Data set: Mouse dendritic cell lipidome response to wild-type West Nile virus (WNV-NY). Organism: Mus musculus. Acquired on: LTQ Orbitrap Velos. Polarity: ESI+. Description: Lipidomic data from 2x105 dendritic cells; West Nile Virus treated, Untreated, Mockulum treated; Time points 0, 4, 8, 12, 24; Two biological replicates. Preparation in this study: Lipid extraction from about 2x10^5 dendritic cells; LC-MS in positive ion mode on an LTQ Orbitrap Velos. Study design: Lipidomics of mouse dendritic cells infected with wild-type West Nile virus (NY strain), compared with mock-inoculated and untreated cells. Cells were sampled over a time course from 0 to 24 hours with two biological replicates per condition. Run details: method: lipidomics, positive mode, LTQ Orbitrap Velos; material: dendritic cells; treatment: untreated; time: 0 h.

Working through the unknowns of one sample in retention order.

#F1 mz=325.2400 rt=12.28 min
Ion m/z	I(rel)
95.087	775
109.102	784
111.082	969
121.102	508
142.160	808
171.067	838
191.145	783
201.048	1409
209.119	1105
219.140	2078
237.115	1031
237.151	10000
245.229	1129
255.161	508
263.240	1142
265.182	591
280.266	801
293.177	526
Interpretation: Ion C19H33O4+, likely [M+H]+ of C19H32O4; structure open.
Peak assignments: m/z 95.087 C7H11+ | m/z 109.102 C8H13+ | m/z 111.082 C7H11O+ | m/z 121.102 C9H13+ | m/z 171.067 C8H11O4+ | m/z 191.145 C13H19O+ | m/z 209.119 C12H17O3+ | m/z 237.151 C14H21O3+ | m/z 245.229 C18H29+ | m/z 255.161 C14H23O4+ | m/z 263.240 C18H31O+ | m/z 265.182 C16H25O3+

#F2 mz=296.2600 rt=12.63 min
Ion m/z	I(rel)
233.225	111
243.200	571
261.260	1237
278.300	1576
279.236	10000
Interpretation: Tentative composition C18H34NO2+.
Peak assignments: m/z 279.236 C18H31O2+
Ranked candidates for C18H30O2 [M+NH4]+: 11% 2-methoxy-4-undecylphenol, CCCCCCCCCCCc1ccc(O)c(OC)c1 | 3% 4-decyl-1,2-dimethoxybenzene, CCCCCCCCCCc1ccc(OC)c(OC)c1 | 86% other

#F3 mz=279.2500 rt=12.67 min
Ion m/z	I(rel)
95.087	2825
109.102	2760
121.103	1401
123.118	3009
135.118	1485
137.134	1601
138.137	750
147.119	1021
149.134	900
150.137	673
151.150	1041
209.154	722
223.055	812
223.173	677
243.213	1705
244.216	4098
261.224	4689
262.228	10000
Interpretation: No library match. No confident formula.
